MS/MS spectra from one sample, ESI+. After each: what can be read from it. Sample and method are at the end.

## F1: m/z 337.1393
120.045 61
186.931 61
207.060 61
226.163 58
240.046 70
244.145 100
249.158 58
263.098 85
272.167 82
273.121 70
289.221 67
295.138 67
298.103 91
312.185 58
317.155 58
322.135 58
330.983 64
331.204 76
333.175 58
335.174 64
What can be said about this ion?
Ion formula probably C19H22NaO4+. Another ion of the same compound would help confirm this. Retention time: 47 s.

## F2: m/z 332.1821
105.032 44 = C7H5O+
135.065 3
137.055 4
149.059 100 = C9H9O2+
149.177 2
150.061 15
151.044 3
151.100 3
157.055 3
193.083 4 = C11H13O3+
247.164 3
273.108 4
295.193 3
311.059 3
314.219 3
Best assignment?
Ion formula probably C19H26NO4+. This scan alone may not settle the call. Estimated probability 0.63. Retention time: 51 s.

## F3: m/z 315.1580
77.048 3
84.885 3
105.035 21 = C7H5O+
106.037 3
110.069 3
129.027 3
143.105 3
149.059 100 = C9H9O2+
149.088 3
150.063 10
157.079 2
183.096 3
185.003 3
209.111 3
209.977 3
217.080 2
228.998 3
252.883 3
255.069 3
255.240 2
261.228 2
263.067 3
273.894 3
275.020 2
275.060 3
294.039 3
294.295 2
299.189 2
301.798 3
313.062 3
Which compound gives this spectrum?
Ion formula probably C19H23O4+. This scan alone may not settle the call. Estimated probability 0.63. Retention time: 86 s.
Ranked candidates for C19H22O4 [M+H]+: 2-(4-butoxyphenoxy)ethyl benzoate, CCCCOc1ccc(OCCOC(=O)c2ccccc2)cc1 (0.08); 2-[1-(4-ethylphenoxy)ethoxy]ethyl benzoate, CCc1ccc(OC(C)OCCOC(=O)c2ccccc2)cc1 (0.03); 2-[2-(1-phenylethoxy)ethoxy]ethyl benzoate, CC(OCCOCCOC(=O)c1ccccc1)c1ccccc1 (0.03); not listed (0.86)

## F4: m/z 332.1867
95.057 5
99.024 5
105.033 23 = C7H5O+
131.004 6
149.060 100 = C9H9O2+
150.061 17
150.985 5
157.900 7
165.045 5
167.076 5
175.109 5 = C12H15O+
203.069 6 = C12H11O3+
256.085 5
268.065 7
289.147 5
297.019 5
309.032 6
Identity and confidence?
Ion formula probably C19H26NO4+. This scan alone may not settle the call. Estimated probability 0.67. Retention time: 97 s.

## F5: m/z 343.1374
105.034 61 = C7H5O+
106.037 19
123.048 9
127.037 6 = C6H7O3+
129.077 6
134.046 5
140.046 6
155.068 6 = C8H11O3+
155.117 6
163.075 100 = C10H11O2+
164.079 6
165.057 5
171.096 5
171.120 5
172.107 6
180.886 6
181.048 67 = C9H9O4+
181.191 5
182.050 8
183.026 6 = C8H7O5+
183.048 6 = C5H11O7+
197.006 5 = C8H5O6+
199.060 8 = C9H11O5+
200.054 7
200.136 5
242.133 6
248.103 6
257.124 6
283.037 5
291.203 5
304.259 5
325.091 5
327.091 6
341.097 6
341.159 8
341.207 5
Which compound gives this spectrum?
Ion formula probably C16H23O8+. Another ion of the same compound would help confirm this. Estimated probability 0.63. Retention time: 123 s.

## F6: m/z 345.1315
105.034 34 = C7H5O+
106.039 5
114.987 5
119.052 5
130.979 6
134.087 5
139.003 6
163.076 100 = C10H11O2+
163.979 6
164.080 8
165.056 8
167.069 5 = C9H11O3+
171.098 6
177.048 6
181.054 5
183.075 5
185.114 5
191.060 6
193.050 11 = C10H9O4+
199.189 6
208.086 6
217.036 5
221.052 9
247.077 5 = C17H11O2+ loss of C2H10O4
258.018 6
275.198 6
285.074 6 = C16H13O5+ loss of C3H8O
298.175 6
312.020 5
313.064 6
316.076 8
317.109 15
327.086 6
328.085 6
328.118 5
329.170 5
What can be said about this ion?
Ion formula probably C19H21O6+. Estimated probability 0.58. Retention time: 125 s.

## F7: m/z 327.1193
91.055 17 = C7H7+
105.033 12 = C7H5O+
110.101 12
119.048 22 = C8H7O+
121.030 12
123.114 13
137.062 14
147.045 54 = C9H7O2+
148.047 21
153.086 14
163.039 17 = C9H7O3+
163.114 16
164.042 12
165.056 18
172.086 12
175.037 100 = C10H7O3+
175.068 15
176.045 19
179.086 12 = C14H11+
181.055 14
189.074 13 = C8H13O5+
195.077 14 = C14H11O+
201.192 15
202.107 14
203.920 13
205.049 25 = C11H9O4+
214.039 13
215.107 14 = C14H15O2+
217.060 15
217.127 12
237.040 12
249.178 13
277.174 13
301.129 12
303.012 12
325.164 18
Best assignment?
Ion formula probably C19H19O5+. This scan alone may not settle the call. Estimated probability 0.73. Retention time: 156 s.

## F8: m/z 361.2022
91.056 6
98.122 7
105.034 40 = C7H5O+
118.037 6
123.046 7
131.045 7
137.058 7 = C8H9O2+
146.074 6
159.079 13 = C11H11O+
163.076 100 = C10H11O2+
164.077 27
178.065 8
180.103 6
181.085 17 = C10H13O3+
189.090 26 = C12H13O2+
195.058 7
205.083 12 = C12H13O3+
207.084 7
207.102 13 = C12H15O3+
211.066 10
213.103 6
223.078 7
239.110 6
243.108 7
246.162 9
270.100 8
283.135 8
285.114 10
309.217 7
313.103 7
315.112 14
317.139 11 = C18H21O5+ loss of C3H8
320.086 7
329.141 9
331.152 14 = C19H23O5+ loss of C2H6
343.152 11
What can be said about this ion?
Ion formula probably C21H29O5+. Estimated probability 0.60. Retention time: 171 s.

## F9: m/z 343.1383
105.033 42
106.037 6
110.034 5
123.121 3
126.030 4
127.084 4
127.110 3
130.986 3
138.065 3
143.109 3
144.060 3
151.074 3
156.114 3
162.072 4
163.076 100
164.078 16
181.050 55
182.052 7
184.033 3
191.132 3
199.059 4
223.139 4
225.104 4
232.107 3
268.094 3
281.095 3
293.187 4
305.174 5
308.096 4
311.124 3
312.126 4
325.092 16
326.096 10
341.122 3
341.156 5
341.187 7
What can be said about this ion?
Ion formula probably C17H19N4O4+. This scan alone may not settle the call. Retention time: 172 s.

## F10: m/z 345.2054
105.034 13 = C7H5O+
133.063 2
137.059 6 = C8H9O2+
138.067 3
163.075 25 = C10H11O2+
164.078 4
181.047 5 = C9H9O4+
182.054 3
185.114 100 = C10H17O3+
186.118 4
191.032 2
295.133 3
What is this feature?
Ion formula probably C21H29O4+. Another ion of the same compound would help confirm this. Estimated probability 0.58. Retention time: 176 s.

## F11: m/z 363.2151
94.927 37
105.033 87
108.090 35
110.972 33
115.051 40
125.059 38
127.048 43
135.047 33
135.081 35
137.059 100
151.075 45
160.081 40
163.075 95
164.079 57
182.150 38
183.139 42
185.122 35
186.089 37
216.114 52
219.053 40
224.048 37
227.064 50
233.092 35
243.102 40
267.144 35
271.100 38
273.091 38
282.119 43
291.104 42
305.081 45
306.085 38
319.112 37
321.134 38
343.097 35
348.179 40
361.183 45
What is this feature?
Ion formula probably C21H31O5+. This scan alone may not settle the call. Much of the strong signal is not assigned to this ion. Retention time: 177 s.

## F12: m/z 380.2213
94.053 4
109.064 4
121.064 8 = C8H9O+
124.078 4
136.075 6 = C8H10NO+
149.057 8
150.064 11 = C7H8N3O+
151.068 4
157.102 4
163.124 4
167.071 4
167.100 4 = C5H15N2O4+
185.117 4 = C10H17O3+
189.109 4
195.060 4
202.106 4 = C9H16NO4+
208.103 4
209.042 4
227.088 4
235.063 4
247.136 4
248.139 100 = C13H18N3O2+
248.984 4
249.142 15
278.098 4
285.111 4
291.199 4
295.059 4
299.144 5
305.081 5
327.182 4
329.184 4
351.116 4
355.181 4
359.168 4
373.164 4
Identity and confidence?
Ion formula probably C19H30N3O5+. This scan alone may not settle the call. Estimated probability 0.77. Retention time: 182 s.

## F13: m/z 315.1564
105.034 28 = C7H5O+
106.036 6
107.049 12 = C7H7O+
129.023 3
133.062 3
149.059 100 = C9H9O2+
150.062 11
151.040 3
151.075 3
159.044 4
167.079 3
167.110 4
169.102 3
190.119 3
211.069 3
220.102 3
221.126 4
227.061 3
229.079 4
233.150 3
237.095 3
237.116 4
243.173 3
245.159 4
250.155 3
261.160 3
263.091 4
263.170 4
271.123 6
273.058 3
281.090 4
281.171 3
283.099 12
289.137 4
293.095 3
293.119 4
Which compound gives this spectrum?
Likely Platyphyllonol, O=C(CCc1ccc(O)cc1)CC(O)CCc1ccc(O)cc1 or a close isomer (C19H22O4, [M+H]+). This scan alone may not settle the call. Estimated probability 0.72. Retention time: 187 s.
Ranked candidates for C19H22O4 [M+H]+: Platyphyllonol, O=C(CCc1ccc(O)cc1)CC(O)CCc1ccc(O)cc1 (0.30); not listed (0.70)

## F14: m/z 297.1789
105.068 21 = C8H9+
106.078 9
107.050 100 = C7H7O+
108.050 12
109.065 11 = C7H9O+
109.101 8 = C8H13+
115.058 15
123.046 10
125.060 8 = C7H9O2+
125.094 9 = C8H13O+
131.054 9
132.055 9
133.065 97 = C9H9O+
134.070 8
135.081 20 = C9H11O+
135.121 8
147.065 8 = C6H11O4+
152.153 8
177.094 15
189.060 9
191.102 9 = C7H15N2O4+
209.068 9
209.119 9
211.125 9
212.135 8
218.098 9
223.132 10 = C13H19O3+ loss of C2H6N2O
240.068 8
251.178 10
252.153 8
257.249 11
263.159 9
275.261 9
279.165 12
282.187 9
295.155 8
What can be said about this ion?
Ion formula probably C15H25N2O4+. Estimated probability 0.59. Retention time: 190 s.

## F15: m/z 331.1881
105.033 13 = C7H5O+
136.050 4
137.060 8 = C8H9O2+
143.103 4
149.060 100 = C9H9O2+
150.061 5
151.075 19 = C9H11O2+
153.071 5 = C12H9+
155.048 5 = C11H7O+
157.065 7 = C11H9O+
164.073 5
173.133 5 = C13H17+
174.065 4
179.106 4
181.064 4 = C13H9O+
189.089 7 = C12H13O2+
191.089 4
194.069 5
194.927 4
207.103 5
209.060 5
209.119 4
213.115 6
221.060 4
223.073 4
227.106 5 = C15H15O2+
237.147 4
253.122 5 = C17H17O2+ loss of C3H10O2
255.102 13
268.149 4
277.184 9
278.180 6
281.120 6
285.112 9
287.128 26 = C17H19O4+ loss of C3H8
313.144 8
Identity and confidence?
Ion formula probably C20H27O4+. This scan alone may not settle the call. Estimated probability 0.67. Retention time: 201 s.

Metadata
Organism: Homo sapiens
Acquired on: maXis
Study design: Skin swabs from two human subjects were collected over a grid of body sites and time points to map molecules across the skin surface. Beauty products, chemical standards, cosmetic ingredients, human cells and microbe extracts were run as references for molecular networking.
Material: skin swab
Data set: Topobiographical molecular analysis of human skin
